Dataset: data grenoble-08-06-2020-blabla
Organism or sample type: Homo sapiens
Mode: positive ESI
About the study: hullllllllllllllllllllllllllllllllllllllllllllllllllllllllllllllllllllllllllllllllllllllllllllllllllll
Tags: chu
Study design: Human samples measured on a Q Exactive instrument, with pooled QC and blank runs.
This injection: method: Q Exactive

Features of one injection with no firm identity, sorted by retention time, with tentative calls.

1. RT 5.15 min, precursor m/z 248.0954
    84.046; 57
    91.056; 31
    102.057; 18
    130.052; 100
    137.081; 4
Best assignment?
Tentative composition C10H18NO4S+. Another ion of the same compound would help confirm this. Some main peaks are unassigned, so the spectrum may be mixed.

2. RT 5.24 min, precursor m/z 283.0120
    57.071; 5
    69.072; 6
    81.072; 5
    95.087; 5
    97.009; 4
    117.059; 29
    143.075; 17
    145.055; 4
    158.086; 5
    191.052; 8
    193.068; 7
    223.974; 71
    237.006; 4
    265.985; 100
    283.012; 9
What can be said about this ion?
Likely metal adduct ion. (p = 0.54)

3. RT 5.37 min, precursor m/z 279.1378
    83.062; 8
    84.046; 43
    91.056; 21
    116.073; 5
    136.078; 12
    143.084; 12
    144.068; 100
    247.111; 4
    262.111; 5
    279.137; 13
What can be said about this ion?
Tentative composition C19H19O2+. The call may need more than this one scan. Some main peaks are unassigned, so the spectrum may be mixed.

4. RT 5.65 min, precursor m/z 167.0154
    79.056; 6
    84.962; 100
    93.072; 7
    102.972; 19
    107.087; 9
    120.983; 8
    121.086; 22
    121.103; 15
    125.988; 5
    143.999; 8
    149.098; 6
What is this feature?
Likely iron adduct ion: FeC7H11O+. (p = 0.82)

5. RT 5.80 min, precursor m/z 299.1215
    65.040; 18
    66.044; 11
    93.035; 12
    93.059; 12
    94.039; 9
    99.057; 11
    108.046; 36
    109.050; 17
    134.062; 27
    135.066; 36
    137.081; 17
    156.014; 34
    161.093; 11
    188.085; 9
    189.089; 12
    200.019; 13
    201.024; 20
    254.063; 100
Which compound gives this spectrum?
Fragments with one fitting formula: 137.081 C5H13O4+, 135.066 C5H11O4+.

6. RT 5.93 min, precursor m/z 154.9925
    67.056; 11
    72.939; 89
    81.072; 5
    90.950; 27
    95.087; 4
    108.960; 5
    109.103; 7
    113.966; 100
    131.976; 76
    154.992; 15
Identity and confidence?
Likely inorganic or metal-containing ion. (p = 0.80)

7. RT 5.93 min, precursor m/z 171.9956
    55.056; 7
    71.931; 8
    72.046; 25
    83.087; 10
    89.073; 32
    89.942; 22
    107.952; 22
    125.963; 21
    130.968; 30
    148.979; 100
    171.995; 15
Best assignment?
Likely inorganic or metal-containing ion. (p = 0.80)

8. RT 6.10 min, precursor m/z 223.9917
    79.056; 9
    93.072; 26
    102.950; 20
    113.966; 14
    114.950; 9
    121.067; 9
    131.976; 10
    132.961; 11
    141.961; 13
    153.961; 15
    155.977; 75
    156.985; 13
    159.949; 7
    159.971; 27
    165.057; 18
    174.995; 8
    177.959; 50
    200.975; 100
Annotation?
Likely inorganic or metal-containing ion. (p = 0.80)

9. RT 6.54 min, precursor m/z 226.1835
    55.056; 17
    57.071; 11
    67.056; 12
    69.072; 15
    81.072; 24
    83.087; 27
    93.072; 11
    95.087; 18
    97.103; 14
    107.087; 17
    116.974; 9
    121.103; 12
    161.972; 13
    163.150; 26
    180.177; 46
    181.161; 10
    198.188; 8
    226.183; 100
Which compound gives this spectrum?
Mass differences fit CO to 198.188.

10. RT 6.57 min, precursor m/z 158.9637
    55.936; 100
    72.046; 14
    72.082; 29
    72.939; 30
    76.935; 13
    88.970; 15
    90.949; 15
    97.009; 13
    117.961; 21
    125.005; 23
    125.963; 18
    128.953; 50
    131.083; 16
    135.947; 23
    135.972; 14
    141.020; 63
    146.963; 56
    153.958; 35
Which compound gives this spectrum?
Likely inorganic or metal-containing ion. (p = 0.80)

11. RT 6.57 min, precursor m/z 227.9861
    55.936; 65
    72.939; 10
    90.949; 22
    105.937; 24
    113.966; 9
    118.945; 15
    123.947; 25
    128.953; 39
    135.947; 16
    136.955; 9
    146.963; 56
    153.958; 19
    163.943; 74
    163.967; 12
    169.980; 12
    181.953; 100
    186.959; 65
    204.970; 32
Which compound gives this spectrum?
Likely inorganic or metal-containing ion. (p = 0.80)

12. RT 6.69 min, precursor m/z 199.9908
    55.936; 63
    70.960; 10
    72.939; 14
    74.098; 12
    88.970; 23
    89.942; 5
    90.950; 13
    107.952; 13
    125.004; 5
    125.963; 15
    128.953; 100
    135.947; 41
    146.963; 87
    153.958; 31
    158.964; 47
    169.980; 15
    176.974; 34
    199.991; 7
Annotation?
Likely inorganic or metal-containing ion. (p = 0.80)

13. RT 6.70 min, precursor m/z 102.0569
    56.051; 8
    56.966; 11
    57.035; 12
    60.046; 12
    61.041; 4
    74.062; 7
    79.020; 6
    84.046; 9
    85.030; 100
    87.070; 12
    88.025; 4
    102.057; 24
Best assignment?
Mass differences fit NH3 to 85.030, C2H2O to 60.046, CH3NO to 57.035.

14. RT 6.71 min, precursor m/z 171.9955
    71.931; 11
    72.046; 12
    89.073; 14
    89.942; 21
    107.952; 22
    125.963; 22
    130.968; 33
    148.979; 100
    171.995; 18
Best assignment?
Likely inorganic or metal-containing ion. (p = 0.80)

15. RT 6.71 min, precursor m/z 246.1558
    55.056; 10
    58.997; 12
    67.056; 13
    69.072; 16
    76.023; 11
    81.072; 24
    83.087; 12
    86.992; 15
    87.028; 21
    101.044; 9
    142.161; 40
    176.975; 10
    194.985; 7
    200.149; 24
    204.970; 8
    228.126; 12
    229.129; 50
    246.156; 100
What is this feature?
Mass differences fit NH3 to 229.129.

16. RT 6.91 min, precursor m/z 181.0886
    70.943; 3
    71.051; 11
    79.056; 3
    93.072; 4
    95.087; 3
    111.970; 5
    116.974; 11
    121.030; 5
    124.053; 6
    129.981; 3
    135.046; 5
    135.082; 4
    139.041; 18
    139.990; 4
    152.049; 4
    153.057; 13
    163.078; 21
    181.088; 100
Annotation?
Mass differences fit H2O to 163.078, C2H4 to 153.057, C3H6 to 139.041, C2H6O to 135.046.

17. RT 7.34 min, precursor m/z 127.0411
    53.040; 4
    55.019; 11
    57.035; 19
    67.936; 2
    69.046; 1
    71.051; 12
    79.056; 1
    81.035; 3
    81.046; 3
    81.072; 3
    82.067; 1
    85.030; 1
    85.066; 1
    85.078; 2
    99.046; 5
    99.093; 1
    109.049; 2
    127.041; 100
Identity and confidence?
Mass differences fit CO to 99.046, CH2O2 to 81.035, C2H2O3 to 53.040.

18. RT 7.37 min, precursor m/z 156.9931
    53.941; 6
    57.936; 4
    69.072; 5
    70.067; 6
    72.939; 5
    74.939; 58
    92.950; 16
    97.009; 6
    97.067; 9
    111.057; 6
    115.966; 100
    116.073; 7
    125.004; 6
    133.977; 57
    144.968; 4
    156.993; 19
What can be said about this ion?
Likely inorganic or metal-containing ion. (p = 0.80)

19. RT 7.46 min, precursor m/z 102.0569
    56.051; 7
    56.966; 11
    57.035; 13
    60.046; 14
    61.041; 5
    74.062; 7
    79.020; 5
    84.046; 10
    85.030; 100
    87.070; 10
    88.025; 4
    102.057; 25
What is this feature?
Mass differences fit NH3 to 85.030, C2H2O to 60.046, CH3NO to 57.035.

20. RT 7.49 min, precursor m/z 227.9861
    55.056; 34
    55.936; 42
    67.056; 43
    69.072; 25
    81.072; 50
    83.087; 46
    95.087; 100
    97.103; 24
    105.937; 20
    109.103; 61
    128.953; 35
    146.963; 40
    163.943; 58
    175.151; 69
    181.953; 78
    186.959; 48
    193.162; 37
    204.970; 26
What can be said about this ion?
Likely inorganic or metal-containing ion. This scan alone may not settle the call. (p = 0.78)

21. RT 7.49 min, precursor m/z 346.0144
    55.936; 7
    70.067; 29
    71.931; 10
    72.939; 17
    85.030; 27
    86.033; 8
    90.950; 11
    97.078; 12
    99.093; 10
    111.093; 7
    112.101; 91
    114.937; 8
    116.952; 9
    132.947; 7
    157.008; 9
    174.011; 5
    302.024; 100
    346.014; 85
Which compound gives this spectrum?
Likely calcium adduct ion: CaC15H13NO4Cl+. (p = 0.61)

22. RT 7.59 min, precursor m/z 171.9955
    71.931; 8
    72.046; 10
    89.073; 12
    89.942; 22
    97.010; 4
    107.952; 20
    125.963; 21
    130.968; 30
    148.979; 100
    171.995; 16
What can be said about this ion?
Likely inorganic or metal-containing ion. (p = 0.80)

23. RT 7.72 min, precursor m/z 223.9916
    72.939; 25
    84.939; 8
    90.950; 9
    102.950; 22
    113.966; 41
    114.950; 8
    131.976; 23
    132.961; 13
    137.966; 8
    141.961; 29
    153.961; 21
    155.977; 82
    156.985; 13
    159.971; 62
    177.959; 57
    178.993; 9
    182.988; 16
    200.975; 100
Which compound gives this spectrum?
Likely inorganic or metal-containing ion. (p = 0.80)

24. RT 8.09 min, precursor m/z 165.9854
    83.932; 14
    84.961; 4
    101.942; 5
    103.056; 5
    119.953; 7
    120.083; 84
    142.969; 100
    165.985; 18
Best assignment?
Likely inorganic or metal-containing ion. (p = 0.80)

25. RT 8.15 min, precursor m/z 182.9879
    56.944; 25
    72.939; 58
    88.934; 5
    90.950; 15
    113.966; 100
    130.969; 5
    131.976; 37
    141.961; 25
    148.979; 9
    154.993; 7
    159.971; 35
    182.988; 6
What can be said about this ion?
Likely inorganic or metal-containing ion. (p = 0.80)
